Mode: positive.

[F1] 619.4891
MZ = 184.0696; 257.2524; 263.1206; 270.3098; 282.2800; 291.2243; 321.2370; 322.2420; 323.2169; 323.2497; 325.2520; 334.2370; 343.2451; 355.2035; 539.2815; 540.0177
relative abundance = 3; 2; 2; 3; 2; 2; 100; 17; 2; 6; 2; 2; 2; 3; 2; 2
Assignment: Tentative composition C36H68NaO6+. (p = 0.82). Retention 458 s.
Assigned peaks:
- 321.2370 = C18H34NaO3+

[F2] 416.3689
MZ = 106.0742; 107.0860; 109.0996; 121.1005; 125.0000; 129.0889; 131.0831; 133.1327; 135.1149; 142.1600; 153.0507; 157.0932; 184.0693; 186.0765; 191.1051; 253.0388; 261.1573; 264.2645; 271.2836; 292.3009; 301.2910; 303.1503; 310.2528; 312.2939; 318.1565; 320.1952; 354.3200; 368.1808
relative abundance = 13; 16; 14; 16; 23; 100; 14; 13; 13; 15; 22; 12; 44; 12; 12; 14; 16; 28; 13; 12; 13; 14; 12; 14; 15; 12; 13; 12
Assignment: By mass alone: 133.1327 C6H17N2O+, 121.1005 C9H13+, 107.0860 C8H11+. Retention 462 s.

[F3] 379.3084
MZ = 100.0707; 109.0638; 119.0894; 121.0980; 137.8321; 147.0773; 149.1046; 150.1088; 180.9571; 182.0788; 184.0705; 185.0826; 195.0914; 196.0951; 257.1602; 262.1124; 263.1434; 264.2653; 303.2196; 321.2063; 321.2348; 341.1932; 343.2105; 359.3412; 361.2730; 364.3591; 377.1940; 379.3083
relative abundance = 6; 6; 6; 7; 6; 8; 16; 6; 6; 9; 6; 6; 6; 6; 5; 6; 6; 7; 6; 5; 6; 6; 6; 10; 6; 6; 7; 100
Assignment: Unknown. Retention 463 s.

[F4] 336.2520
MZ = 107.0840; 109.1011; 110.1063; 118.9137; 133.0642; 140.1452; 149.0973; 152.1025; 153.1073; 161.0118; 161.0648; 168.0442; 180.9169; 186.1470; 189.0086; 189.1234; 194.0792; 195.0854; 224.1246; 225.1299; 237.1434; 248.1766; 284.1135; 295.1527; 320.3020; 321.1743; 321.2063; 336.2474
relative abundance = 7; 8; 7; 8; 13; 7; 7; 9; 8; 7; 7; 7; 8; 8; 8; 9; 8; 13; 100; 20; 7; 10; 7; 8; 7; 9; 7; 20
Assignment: The ion is C20H34NO3+. Much of the strong signal is not assigned to this ion. Retention 463 s.

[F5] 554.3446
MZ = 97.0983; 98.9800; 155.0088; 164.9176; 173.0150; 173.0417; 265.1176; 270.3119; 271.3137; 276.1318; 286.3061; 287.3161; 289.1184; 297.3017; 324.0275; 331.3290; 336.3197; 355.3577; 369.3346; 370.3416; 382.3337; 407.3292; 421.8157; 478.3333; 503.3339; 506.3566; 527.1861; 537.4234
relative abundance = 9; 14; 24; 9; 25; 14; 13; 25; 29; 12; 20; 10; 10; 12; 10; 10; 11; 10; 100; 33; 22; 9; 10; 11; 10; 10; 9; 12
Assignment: Tentative composition C26H53NO9P+. A better scan would help confirm this. (p = 0.77). Retention 465 s.
Assigned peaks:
- 369.3346 = C23H45O3+
- 355.3577 = C23H47O2+
- 289.1184 = C13H22O5P+
- 265.1176 = C11H22O5P+
- 155.0088 = C3H8O5P+

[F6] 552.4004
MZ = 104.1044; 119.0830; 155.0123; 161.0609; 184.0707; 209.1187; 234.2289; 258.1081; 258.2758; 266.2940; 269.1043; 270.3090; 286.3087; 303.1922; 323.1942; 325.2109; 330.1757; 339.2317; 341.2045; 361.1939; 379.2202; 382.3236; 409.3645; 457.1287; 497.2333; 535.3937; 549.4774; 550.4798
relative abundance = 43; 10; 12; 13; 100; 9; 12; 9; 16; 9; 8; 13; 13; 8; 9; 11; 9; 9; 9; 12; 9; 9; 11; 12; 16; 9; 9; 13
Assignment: The ion is C28H59NO7P+. A better scan would help confirm this. Retention 478 s.

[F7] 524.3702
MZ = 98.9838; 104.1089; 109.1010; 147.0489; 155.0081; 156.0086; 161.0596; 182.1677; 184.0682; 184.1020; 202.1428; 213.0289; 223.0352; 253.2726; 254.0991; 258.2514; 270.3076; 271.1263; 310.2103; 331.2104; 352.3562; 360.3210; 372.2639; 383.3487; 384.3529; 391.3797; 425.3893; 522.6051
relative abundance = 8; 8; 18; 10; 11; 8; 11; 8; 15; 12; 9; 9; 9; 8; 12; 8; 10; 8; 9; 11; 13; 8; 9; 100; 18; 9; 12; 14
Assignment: Tentative composition C26H55NO7P+. Class: Glycerophospholipids. (p = 0.75). Retention 481 s.
Assigned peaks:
- 383.3487 = C24H47O3+
- 352.3562 = C23H46NO+
- 223.0352 = C7H12O6P+
- 213.0289 = C9H10O4P+
- 202.1428 = C10H20NO3+
- 161.0596 = C10H9O2+
- 109.1010 = C8H13+
- 98.9838 = H4O4P+

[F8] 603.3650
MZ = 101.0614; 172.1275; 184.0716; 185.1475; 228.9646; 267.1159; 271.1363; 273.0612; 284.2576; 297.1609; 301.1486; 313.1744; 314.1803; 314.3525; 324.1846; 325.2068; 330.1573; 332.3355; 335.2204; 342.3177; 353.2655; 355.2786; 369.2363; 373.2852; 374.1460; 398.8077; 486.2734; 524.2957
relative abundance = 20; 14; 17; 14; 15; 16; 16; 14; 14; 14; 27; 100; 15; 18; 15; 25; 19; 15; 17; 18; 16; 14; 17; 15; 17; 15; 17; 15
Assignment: Tentative composition C36H52NaO6+. A better scan would help confirm this. Retention 483 s.

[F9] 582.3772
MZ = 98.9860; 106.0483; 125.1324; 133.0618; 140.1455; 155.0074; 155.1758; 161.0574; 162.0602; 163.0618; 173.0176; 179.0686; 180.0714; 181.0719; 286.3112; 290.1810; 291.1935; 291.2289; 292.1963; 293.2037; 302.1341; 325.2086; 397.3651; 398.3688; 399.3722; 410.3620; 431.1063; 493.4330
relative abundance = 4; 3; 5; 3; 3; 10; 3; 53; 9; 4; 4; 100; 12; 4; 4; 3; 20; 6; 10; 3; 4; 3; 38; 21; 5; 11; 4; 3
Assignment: Likely the lipid LPS 22:0 (C28H56NO9P, [M+H]+). A better scan would help confirm this. (p = 0.71). Retention 490 s.
Assigned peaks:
- 410.3620 = C25H48NO3+
- 397.3651 = C25H49O3+
- 291.2289 = C19H31O2+
- 291.1935 = C18H27O3+
- 179.0686 = C10H11O3+
- 125.1324 = C9H17+

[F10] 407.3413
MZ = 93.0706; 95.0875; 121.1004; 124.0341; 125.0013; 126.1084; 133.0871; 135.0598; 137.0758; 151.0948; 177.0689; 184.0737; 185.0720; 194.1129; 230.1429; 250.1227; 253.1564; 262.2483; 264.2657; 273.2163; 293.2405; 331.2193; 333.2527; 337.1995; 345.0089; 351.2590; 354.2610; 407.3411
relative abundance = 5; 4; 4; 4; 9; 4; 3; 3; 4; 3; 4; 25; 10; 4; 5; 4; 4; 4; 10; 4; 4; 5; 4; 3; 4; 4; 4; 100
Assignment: By mass alone: 121.1004 C9H13+, 93.0706 C7H9+. Retention 494 s.

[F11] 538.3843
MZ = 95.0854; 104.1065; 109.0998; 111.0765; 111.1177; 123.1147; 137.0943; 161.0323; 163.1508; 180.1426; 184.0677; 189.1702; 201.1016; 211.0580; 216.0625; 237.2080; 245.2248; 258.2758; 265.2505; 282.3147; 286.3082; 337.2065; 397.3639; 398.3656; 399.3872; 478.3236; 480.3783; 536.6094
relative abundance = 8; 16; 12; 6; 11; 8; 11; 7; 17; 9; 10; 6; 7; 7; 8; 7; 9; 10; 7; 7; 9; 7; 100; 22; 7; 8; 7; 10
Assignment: Tentative composition C27H57NO7P+. Class: Glycerophospholipids. (p = 0.84). Retention 496 s.
Assigned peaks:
- 480.3783 = C25H55NO5P+
- 397.3639 = C25H49O3+
- 286.3082 = C18H40NO+
- 282.3147 = C19H40N+
- 265.2505 = C18H33O+
- 245.2248 = C18H29+
- 216.0625 = C5H15NO6P+
- 109.0998 = C8H13+
- 104.1065 = C5H14NO+
- 95.0854 = C7H11+

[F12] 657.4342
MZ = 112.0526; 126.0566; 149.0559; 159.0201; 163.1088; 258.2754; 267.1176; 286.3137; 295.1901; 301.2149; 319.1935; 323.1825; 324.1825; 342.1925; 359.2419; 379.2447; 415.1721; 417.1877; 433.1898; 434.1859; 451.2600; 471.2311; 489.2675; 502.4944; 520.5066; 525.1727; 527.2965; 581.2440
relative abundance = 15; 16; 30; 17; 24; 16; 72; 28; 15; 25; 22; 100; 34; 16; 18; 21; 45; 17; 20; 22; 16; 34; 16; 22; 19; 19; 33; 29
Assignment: Tentative composition C39H61O8+. A better scan would help confirm this. Much of the strong signal is not assigned to this ion. Retention 498 s.

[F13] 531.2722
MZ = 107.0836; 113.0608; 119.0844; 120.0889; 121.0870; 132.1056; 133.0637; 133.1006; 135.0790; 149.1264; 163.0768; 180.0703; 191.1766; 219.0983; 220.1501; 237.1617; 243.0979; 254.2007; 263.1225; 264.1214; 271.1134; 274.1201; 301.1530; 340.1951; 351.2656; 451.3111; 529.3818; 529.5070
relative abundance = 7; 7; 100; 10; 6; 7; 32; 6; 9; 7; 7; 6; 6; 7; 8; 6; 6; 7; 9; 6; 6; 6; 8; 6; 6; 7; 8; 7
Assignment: By mass alone: 133.1006 C10H13+. Retention 500 s.

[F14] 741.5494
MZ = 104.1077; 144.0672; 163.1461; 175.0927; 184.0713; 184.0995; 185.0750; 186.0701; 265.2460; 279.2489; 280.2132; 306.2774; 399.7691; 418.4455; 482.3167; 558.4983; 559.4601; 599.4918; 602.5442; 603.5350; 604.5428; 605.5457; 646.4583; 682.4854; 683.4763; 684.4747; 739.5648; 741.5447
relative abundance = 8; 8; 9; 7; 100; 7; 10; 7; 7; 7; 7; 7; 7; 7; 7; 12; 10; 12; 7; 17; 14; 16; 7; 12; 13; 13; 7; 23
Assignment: A weak lead: SM 36:4;O3, C41H77N2O7P, [M+H]+. (p = 0.58). Retention 509 s.
Assigned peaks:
- 741.5447 = precursor
- 683.4763 = C37H68N2O7P+
- 646.4583 = C38H65NO5P+
- 604.5428 = C35H75NO4P+
- 306.2774 = C20H36NO+
- 104.1077 = C5H14NO+

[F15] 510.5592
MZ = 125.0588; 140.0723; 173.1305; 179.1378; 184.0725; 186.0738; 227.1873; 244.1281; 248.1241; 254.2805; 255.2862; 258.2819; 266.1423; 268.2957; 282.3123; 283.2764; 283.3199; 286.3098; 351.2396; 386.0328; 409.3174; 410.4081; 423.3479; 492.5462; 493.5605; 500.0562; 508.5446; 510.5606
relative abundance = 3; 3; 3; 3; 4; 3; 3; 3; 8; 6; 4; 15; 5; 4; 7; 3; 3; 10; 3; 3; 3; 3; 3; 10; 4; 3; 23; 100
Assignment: Tentative composition C34H72NO+. Retention 511 s.

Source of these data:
Source: Homo sapiens
Instrument: maXis
Study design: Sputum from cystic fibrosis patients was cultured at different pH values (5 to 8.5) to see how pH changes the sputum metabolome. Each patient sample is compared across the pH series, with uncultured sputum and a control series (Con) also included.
Dose: pH 8
Clinical group: cystic fibrosis
Material: cystic fibrosis sputum
Treatment: culture in medium at set pH
Dataset: WinCF pH Experiment Dec 2015
Keywords: Cystic Fibrosis
MassIVE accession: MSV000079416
